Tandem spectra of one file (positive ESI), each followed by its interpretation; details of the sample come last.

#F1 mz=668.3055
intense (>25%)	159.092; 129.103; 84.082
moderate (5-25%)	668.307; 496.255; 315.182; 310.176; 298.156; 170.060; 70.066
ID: Likely formula C32H41N7O9 ([M+H]+, ion C32H42N7O9+). (p = 0.73). It comes off at 729 s.
Chance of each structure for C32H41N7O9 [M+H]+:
NCCCCC(NC(=O)C(CCC(=O)O)NC(N)=O)C(=O)NC(Cc1c[nH]c2ccccc12)C(=O)NC(Cc1ccc(O)cc1)C(=O)O (in silico): 6%
NCCCCC(NC(=O)C(N)Cc1c[nH]c2ccccc12)C(=O)NC(CC(=O)O)C(=O)NC(Cc1ccc(O)cc1)C(=O)NCC(=O)O (in silico): 4%
none of these: 90%
Peak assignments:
70.066 C4H8N+
84.082 C5H10N+
129.103 C6H13N2O+
159.092 C10H11N2+
170.060 C11H8NO+
298.156 C17H20N3O2+
310.176 C13H22N6O3+•
315.182 C16H27O6+
496.255 C25H38NO9+
668.307 C32H42N7O9+ (precursor)

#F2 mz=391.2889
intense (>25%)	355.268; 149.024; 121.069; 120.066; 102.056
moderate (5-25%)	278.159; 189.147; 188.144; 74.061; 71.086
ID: Mass differences fit 2 H2O to 355.268. By mass alone: 120.066 C4H10NO3+, 102.056 C4H8NO2+. It comes off at 728 s.

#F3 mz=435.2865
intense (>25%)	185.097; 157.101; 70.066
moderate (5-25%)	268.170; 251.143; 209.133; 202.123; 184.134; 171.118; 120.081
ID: Best ion formula, uncertain: C24H39N2O5+. (p = 0.79). It comes off at 729 s.
Peak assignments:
70.066 C4H8N+
120.081 C8H10N+
157.101 C12H13+
171.118 C13H15+
184.134 C10H18NO2+
185.097 C13H13O+
202.123 C13H16NO+
209.133 C16H17+

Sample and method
Source: Bacillus amyloliquefaciens
Instrument: Q Exactive
Preparation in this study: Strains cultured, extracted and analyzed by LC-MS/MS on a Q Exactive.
Strain: GZYCT-4
Dataset: Tiny Earth JGI strains Batch 1
Tags: Tiny Earth, JGI, Antibiotic Discovery
